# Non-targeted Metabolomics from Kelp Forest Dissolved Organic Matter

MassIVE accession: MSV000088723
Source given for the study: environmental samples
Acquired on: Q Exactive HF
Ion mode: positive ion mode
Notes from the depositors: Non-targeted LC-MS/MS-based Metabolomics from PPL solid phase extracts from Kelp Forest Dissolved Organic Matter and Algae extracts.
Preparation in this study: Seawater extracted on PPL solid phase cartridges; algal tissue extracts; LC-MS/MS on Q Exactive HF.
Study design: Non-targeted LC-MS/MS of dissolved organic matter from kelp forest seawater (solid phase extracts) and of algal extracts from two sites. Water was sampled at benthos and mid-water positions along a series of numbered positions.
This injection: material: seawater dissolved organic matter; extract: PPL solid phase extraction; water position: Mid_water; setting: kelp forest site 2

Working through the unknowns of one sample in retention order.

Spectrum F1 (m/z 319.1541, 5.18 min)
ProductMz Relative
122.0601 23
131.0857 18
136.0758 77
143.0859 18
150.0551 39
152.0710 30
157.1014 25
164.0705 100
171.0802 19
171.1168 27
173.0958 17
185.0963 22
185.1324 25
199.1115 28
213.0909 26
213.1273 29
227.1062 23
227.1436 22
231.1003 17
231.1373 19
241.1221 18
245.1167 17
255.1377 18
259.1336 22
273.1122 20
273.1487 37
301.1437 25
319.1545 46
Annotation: Likely formula C18H22O5 ([M+H]+, ion C18H23O5+).
Peaks: 319.1545: C18H23O5+ (precursor); 301.1437: C18H21O4+ loss of H2O; 273.1487: C17H21O3+ loss of CH2O2; 273.1122: C16H17O4+ loss of C2H6O; 259.1336: C16H19O3+ loss of C2H4O2; 255.1377: C17H19O2+ loss of CH2O2 + H2O; 241.1221: C16H17O2+ loss of C2H6O3; 227.1436: C16H19O+ loss of C2H4O4; 213.1273: C15H17O+ loss of C3H6O4; 213.0909: C14H13O2+ loss of C4H10O3; 199.1115: C14H15O+ loss of C4H8O4; 185.1324: C14H17+ loss of C4H6O5; 185.0963: C13H13O+ loss of C5H10O4; 173.0958: C12H13O+ loss of C6H10O4; 171.1168: C13H15+ loss of C5H8O5; 171.0802: C12H11O+ loss of C6H12O4; 157.1014: C12H13+ loss of C6H10O5; 143.0859: C11H11+ loss of C7H12O5; 131.0857: C10H11+ loss of C8H12O5

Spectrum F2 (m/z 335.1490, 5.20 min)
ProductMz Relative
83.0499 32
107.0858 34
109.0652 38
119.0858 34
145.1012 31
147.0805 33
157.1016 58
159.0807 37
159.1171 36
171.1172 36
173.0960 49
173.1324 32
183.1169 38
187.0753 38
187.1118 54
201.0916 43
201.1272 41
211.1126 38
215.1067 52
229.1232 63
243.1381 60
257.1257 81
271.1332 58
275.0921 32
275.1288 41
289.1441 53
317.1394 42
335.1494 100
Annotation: Likely formula C18H22O6 ([M+H]+, ion C18H23O6+).
Peaks: 335.1494: C18H23O6+ (precursor); 317.1394: C18H21O5+ loss of H2O; 289.1441: C17H21O4+ loss of CH2O2; 275.1288: C16H19O4+ loss of C2H4O2; 275.0921: C15H15O5+ loss of C3H8O; 271.1332: C17H19O3+ loss of CH2O2 + H2O; 243.1381: C16H19O2+ loss of C2H4O4; 229.1232: C15H17O2+ loss of C3H6O4; 215.1067: C14H15O2+ loss of C4H8O4; 211.1126: C15H15O+ loss of C3H8O5; 201.1272: C14H17O+ loss of C4H6O5; 201.0916: C13H13O2+ loss of C5H10O4; 187.1118: C13H15O+ loss of C5H8O5; 187.0753: C12H11O2+ loss of C6H12O4; 183.1169: C14H15+ loss of C4H8O6; 173.1324: C13H17+ loss of C5H6O6; 173.0960: C12H13O+ loss of C6H10O5; 171.1172: C13H15+ loss of C5H8O6; 159.1171: C12H15+ loss of C6H8O6; 159.0807: C11H11O+ loss of C7H12O5; 157.1016: C12H13+ loss of C6H10O6; 147.0805: C10H11O+ loss of C8H12O5; 145.1012: C11H13+ loss of C7H10O6; 119.0858: C9H11+; 109.0652: C7H9O+; 107.0858: C8H11+; 83.0499: C5H7O+

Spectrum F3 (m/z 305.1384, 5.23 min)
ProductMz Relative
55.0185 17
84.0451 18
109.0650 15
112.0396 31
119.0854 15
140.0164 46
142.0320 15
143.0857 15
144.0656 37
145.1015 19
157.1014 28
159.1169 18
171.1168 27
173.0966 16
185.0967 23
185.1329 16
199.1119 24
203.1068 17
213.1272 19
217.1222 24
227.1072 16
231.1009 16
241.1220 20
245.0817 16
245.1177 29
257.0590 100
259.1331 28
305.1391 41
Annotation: Composition C17H21O5+; not identified further.
Peaks: 305.1391: C17H21O5+ (precursor); 259.1331: C16H19O3+ loss of CH2O2; 245.1177: C15H17O3+ loss of C2H4O2; 245.0817: C14H13O4+ loss of C3H8O; 241.1220: C16H17O2+ loss of CH2O2 + H2O; 227.1072: C15H15O2+ loss of C2H6O3; 217.1222: C14H17O2+ loss of C3H4O3; 213.1272: C15H17O+ loss of C2H4O4; 203.1068: C13H15O2+ loss of C4H6O3; 199.1119: C14H15O+ loss of C3H6O4; 185.1329: C14H17+ loss of C3H4O5; 185.0967: C13H13O+ loss of C4H8O4; 173.0966: C12H13O+ loss of C5H8O4; 171.1168: C13H15+ loss of C4H6O5; 159.1169: C12H15+ loss of C5H6O5; 157.1014: C12H13+ loss of C5H8O5; 145.1015: C11H13+ loss of C6H8O5; 143.0857: C11H11+ loss of C6H10O5; 119.0854: C9H11+ loss of C8H10O5; 109.0650: C7H9O+ loss of C10H12O4; 55.0185: C3H3O+

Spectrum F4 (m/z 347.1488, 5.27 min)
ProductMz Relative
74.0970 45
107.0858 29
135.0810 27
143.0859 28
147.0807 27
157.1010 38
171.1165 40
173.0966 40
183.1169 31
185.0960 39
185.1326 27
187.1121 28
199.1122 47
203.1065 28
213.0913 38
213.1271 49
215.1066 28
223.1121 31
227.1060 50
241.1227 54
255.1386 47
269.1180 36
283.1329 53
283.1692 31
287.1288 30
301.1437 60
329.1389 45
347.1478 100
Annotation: Likely formula C19H22O6 ([M+H]+, ion C19H23O6+).
Peaks: 347.1478: C19H23O6+ (precursor); 329.1389: C19H21O5+ loss of H2O; 301.1437: C18H21O4+ loss of CH2O2; 287.1288: C17H19O4+ loss of C2H4O2; 283.1329: C18H19O3+ loss of CH2O2 + H2O; 269.1180: C17H17O3+ loss of C2H6O3; 255.1386: C17H19O2+ loss of C2H4O4; 241.1227: C16H17O2+ loss of C3H6O4; 223.1121: C16H15O+ loss of C3H8O5; 215.1066: C14H15O2+ loss of C5H8O4; 213.1271: C15H17O+ loss of C4H6O5; 213.0913: C14H13O2+ loss of C5H10O4; 203.1065: C13H15O2+ loss of C6H8O4; 199.1122: C14H15O+ loss of C5H8O5; 187.1121: C13H15O+ loss of C6H8O5; 185.1326: C14H17+ loss of C5H6O6; 185.0960: C13H13O+ loss of C6H10O5; 183.1169: C14H15+ loss of C5H8O6; 173.0966: C12H13O+ loss of C7H10O5; 171.1165: C13H15+ loss of C6H8O6; 157.1010: C12H13+ loss of C7H10O6; 147.0807: C10H11O+; 143.0859: C11H11+; 135.0810: C9H11O+; 107.0858: C8H11+

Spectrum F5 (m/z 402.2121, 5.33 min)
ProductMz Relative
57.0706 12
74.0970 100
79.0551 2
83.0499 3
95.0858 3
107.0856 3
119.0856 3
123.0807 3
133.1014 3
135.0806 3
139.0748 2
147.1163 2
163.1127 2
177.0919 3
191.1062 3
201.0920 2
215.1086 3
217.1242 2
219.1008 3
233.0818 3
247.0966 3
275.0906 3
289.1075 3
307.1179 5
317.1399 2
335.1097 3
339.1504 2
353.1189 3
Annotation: Best ion formula, uncertain: C19H32NO8+.
Peaks: 307.1179: C16H19O6+ loss of C3H13NO2; 74.0970: C4H12N+; 57.0706: C4H9+

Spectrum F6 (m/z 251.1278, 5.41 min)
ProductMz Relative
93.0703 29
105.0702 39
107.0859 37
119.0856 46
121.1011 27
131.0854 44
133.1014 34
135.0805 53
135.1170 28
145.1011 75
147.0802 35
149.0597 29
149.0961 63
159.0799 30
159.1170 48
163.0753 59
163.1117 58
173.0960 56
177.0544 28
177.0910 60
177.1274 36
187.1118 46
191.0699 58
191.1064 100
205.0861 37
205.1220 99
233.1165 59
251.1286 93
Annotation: Likely formula C14H18O4 ([M+H]+, ion C14H19O4+).
Peaks: 251.1286: C14H19O4+ (precursor); 205.1220: C13H17O2+ loss of CH2O2; 205.0861: C12H13O3+ loss of C2H6O; 191.1064: C12H15O2+ loss of C2H4O2; 191.0699: C11H11O3+ loss of C3H8O; 187.1118: C13H15O+ loss of CH2O2 + H2O; 177.1274: C12H17O+ loss of C2H2O3; 177.0910: C11H13O2+ loss of C3H6O2; 177.0544: C10H9O3+ loss of C4H10O; 173.0960: C12H13O+ loss of C2H6O3; 163.1117: C11H15O+ loss of C3H4O3; 163.0753: C10H11O2+ loss of C4H8O2; 159.1170: C12H15+ loss of C2H4O4; 159.0799: C11H11O+ loss of C3H8O3; 149.0961: C10H13O+ loss of C4H6O3; 149.0597: C9H9O2+ loss of C5H10O2; 147.0802: C10H11O+ loss of C4H8O3; 145.1011: C11H13+ loss of C3H6O4; 135.1170: C10H15+ loss of C4H4O4; 135.0805: C9H11O+ loss of C5H8O3; 133.1014: C10H13+ loss of C4H6O4; 131.0854: C10H11+ loss of C4H8O4; 121.1011: C9H13+ loss of C5H6O4; 119.0856: C9H11+ loss of C5H8O4; 107.0859: C8H11+ loss of C6H8O4; 105.0702: C8H9+ loss of C6H10O4; 93.0703: C7H9+ loss of C7H10O4

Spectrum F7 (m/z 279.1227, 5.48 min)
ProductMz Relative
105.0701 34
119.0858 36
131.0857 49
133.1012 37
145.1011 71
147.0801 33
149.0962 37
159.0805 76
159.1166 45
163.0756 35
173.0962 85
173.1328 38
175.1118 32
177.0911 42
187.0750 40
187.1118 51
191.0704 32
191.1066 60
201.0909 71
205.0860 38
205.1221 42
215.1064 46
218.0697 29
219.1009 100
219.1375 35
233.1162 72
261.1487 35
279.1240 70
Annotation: Composition C15H19O5+; not identified further.
Peaks: 279.1240: C15H19O5+ (precursor); 215.1064: C14H15O2+ loss of CH2O2 + H2O; 205.1221: C13H17O2+ loss of C2H2O3; 205.0860: C12H13O3+ loss of C3H6O2; 201.0909: C13H13O2+ loss of C2H6O3; 191.1066: C12H15O2+ loss of C3H4O3; 191.0704: C11H11O3+ loss of C4H8O2; 187.1118: C13H15O+ loss of C2H4O4; 187.0750: C12H11O2+ loss of C3H8O3; 177.0911: C11H13O2+ loss of C4H6O3; 175.1118: C12H15O+ loss of C3H4O4; 173.1328: C13H17+ loss of C2H2O5; 173.0962: C12H13O+ loss of C3H6O4; 163.0756: C10H11O2+ loss of C5H8O3; 159.1166: C12H15+ loss of C3H4O5; 159.0805: C11H11O+ loss of C4H8O4; 149.0962: C10H13O+ loss of C5H6O4; 147.0801: C10H11O+ loss of C5H8O4; 145.1011: C11H13+ loss of C4H6O5; 133.1012: C10H13+ loss of C5H6O5; 131.0857: C10H11+ loss of C5H8O5; 119.0858: C9H11+ loss of C6H8O5; 105.0701: C8H9+ loss of C7H10O5

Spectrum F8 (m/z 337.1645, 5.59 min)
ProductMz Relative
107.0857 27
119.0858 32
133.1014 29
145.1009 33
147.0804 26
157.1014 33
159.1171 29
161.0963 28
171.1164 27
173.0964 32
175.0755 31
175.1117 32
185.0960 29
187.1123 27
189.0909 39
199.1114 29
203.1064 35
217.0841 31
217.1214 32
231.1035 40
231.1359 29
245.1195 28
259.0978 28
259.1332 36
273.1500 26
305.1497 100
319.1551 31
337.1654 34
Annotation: Likely formula C18H24O6 ([M+H]+, ion C18H25O6+).
Peaks: 337.1654: C18H25O6+ (precursor); 319.1551: C18H23O5+ loss of H2O; 273.1500: C17H21O3+ loss of CH2O2 + H2O; 259.1332: C16H19O3+ loss of C2H6O3; 259.0978: C15H15O4+ loss of C3H10O2; 203.1064: C13H15O2+ loss of C5H10O4; 199.1114: C14H15O+ loss of C4H10O5; 189.0909: C12H13O2+ loss of C6H12O4; 187.1123: C13H15O+ loss of C5H10O5; 185.0960: C13H13O+ loss of C5H12O5; 175.1117: C12H15O+ loss of C6H10O5; 175.0755: C11H11O2+ loss of C7H14O4; 173.0964: C12H13O+ loss of C6H12O5; 171.1164: C13H15+ loss of C5H10O6; 161.0963: C11H13O+ loss of C7H12O5; 159.1171: C12H15+ loss of C6H10O6; 157.1014: C12H13+ loss of C6H12O6; 147.0804: C10H11O+ loss of C8H14O5; 145.1009: C11H13+ loss of C7H12O6; 133.1014: C10H13+; 119.0858: C9H11+; 107.0857: C8H11+
